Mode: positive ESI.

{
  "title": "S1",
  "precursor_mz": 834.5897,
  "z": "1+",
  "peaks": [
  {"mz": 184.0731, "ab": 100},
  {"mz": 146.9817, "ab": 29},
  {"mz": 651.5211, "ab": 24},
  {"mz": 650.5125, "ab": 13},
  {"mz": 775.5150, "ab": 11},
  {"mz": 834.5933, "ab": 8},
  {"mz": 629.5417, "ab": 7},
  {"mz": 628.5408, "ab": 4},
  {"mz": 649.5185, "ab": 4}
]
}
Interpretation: Best ion formula, uncertain: C46H84NNaO8P+. What was isolated is the M+2 isotope of that ion. Eluted at 12.1 min. CE 30.

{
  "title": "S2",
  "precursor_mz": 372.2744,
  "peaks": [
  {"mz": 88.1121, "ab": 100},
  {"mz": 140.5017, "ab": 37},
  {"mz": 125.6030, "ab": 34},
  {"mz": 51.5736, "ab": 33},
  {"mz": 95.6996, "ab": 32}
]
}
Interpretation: Best ion formula, uncertain: C20H38NO5+. A better scan would help confirm this. Some main peaks are unassigned, so the spectrum may be mixed. The spectrum may be mixed. Eluted at 12.1 min. CE 30.

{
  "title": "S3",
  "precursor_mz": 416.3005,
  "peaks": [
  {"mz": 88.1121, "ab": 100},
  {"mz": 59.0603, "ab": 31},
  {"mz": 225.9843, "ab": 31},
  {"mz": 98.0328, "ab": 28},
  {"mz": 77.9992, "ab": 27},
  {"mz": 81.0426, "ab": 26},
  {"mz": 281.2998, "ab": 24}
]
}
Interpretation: Low-mass fragments fit 88.1121 C5H14N+, 59.0603 C2H7N2+. The spectrum may be mixed. Eluted at 12.2 min. CE 30.

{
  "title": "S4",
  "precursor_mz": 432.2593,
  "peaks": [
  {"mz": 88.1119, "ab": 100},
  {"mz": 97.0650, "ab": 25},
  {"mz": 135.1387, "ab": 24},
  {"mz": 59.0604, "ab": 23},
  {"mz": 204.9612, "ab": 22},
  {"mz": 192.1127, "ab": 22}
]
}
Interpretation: Low-mass fragments fit 97.0650 C6H9O+, 88.1119 C5H14N+, 59.0604 C2H7N2+. The spectrum may be mixed. Eluted at 12.2 min. CE 30.

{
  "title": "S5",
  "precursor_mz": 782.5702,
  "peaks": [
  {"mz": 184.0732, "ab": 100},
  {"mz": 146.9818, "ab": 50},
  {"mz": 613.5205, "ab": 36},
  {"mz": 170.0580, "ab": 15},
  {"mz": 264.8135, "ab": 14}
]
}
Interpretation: Likely the lipid PC 36:4 (C44H80NO8P, [M+H]+). Eluted at 12.3 min. CE 30.
Annotated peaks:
m/z 170.0580 C4H13NO4P+
m/z 184.0732 C5H15NO4P+
m/z 613.5205 C43H67NO+•

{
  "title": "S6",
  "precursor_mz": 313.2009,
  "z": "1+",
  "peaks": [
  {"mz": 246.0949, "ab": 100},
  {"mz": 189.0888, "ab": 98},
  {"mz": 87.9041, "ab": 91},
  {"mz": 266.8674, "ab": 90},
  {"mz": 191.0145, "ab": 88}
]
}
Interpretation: Best ion formula, uncertain: C17H29O5+. This ion alone may not settle the call. Some main peaks are unassigned, so the spectrum may be mixed. Eluted at 12.4 min. CE 30.

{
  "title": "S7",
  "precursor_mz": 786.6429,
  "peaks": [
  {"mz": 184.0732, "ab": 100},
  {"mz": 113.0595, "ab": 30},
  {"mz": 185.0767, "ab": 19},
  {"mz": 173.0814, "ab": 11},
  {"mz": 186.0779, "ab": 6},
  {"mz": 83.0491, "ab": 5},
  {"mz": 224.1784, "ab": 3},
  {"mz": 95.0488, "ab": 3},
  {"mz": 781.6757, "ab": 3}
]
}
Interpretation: Low-mass fragments fit 173.0814 C9H9N4+, 113.0595 C6H9O2+. The spectrum may be mixed. Eluted at 12.5 min. CE 30.

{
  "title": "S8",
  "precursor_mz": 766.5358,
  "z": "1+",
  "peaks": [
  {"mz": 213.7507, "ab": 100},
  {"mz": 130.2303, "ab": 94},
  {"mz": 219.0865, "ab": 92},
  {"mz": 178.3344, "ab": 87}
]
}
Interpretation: Best ion formula, uncertain: C43H77NO8P+. A better scan would help confirm this. Some main peaks are unassigned, so the spectrum may be mixed. Eluted at 13.1 min. CE 30.

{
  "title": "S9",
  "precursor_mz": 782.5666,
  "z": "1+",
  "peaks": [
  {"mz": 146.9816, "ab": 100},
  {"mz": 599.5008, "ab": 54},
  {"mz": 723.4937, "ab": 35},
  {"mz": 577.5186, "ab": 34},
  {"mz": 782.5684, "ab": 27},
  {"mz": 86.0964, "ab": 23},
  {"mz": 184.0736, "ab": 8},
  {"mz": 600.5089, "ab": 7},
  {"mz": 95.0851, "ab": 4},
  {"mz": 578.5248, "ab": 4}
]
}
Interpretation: Likely the lipid PC 34:1 (C42H82NO8P, [M+Na]+). Eluted at 13.1 min. CE 30.
Annotated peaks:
m/z 86.0964 C5H12N+
m/z 146.9816 C2H5NaO4P+
m/z 577.5186 C37H69O4+
m/z 723.4937 C39H73NaO8P+
m/z 782.5684 C42H82NNaO8P+ precursor

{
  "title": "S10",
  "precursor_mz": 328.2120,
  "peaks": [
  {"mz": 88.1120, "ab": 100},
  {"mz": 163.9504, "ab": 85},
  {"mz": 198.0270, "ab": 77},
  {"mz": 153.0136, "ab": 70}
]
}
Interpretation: Best ion formula, uncertain: C17H30NO5+. This ion alone may not settle the call. Some main peaks are unassigned, so the spectrum may be mixed. The spectrum may be mixed. Eluted at 13.4 min. CE 30.

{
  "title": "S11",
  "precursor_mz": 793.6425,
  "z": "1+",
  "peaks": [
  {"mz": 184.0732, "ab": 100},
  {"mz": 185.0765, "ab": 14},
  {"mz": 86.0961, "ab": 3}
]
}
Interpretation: C43H90N2O8P+; most likely C43H86NO8P as [M+NH4]+. No structure assigned. Likely class: Glycerophospholipids. A better scan would help confirm this. Eluted at 13.4 min. CE 30.
Annotated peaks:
m/z 184.0732 C5H15NO4P+

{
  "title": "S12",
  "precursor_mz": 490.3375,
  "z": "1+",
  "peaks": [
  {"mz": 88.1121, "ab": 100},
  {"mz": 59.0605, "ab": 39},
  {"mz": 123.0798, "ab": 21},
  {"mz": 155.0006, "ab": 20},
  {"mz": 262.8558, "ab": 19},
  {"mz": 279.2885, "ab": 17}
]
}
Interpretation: Low-mass fragments fit 123.0798 C8H11O+, 88.1121 C5H14N+, 59.0605 C2H7N2+. The spectrum may be mixed. Eluted at 13.5 min. CE 30.

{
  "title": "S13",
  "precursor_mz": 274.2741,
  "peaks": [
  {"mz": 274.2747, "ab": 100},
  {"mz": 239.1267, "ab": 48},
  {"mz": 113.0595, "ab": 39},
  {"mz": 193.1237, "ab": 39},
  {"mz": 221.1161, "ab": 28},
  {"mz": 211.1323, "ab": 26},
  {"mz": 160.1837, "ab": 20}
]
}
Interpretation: Best ion formula, uncertain: C16H36NO2+. The spectrum may be mixed. Eluted at 13.5 min. CE 30.

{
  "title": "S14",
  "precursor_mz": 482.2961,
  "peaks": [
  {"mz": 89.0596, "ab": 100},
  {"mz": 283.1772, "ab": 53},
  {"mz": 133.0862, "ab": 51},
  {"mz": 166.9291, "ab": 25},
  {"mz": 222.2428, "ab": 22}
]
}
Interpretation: The ion is C22H44NO10+. A better scan would help confirm this. The spectrum may be mixed. Eluted at 13.5 min. CE 30.
Annotated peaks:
m/z 89.0596 C4H9O2+
m/z 133.0862 C6H13O3+

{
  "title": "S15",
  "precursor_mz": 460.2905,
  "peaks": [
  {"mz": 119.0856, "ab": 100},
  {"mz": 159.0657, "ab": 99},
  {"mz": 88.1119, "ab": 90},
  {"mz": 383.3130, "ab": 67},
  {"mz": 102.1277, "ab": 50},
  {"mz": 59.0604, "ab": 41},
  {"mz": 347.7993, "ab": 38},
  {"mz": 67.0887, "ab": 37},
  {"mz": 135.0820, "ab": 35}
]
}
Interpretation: Best ion formula, uncertain: C23H42NO8+. The call may need more than this one scan. The spectrum may be mixed. Eluted at 13.5 min. CE 30.
Annotated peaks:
m/z 119.0856 C9H11+
m/z 159.0657 C7H11O4+

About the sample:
Sample origin: Caenorhabditis elegans
MS platform: Thermo Orbitrap ID-X Tribrid
Medium: NGM plates with OP50, 51 mM NaCl
Time: day 1 adult
Genotype: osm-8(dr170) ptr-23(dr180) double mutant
Method: positive mode lipidomics, C18
Material: whole worms (day 1 adults)
Sample: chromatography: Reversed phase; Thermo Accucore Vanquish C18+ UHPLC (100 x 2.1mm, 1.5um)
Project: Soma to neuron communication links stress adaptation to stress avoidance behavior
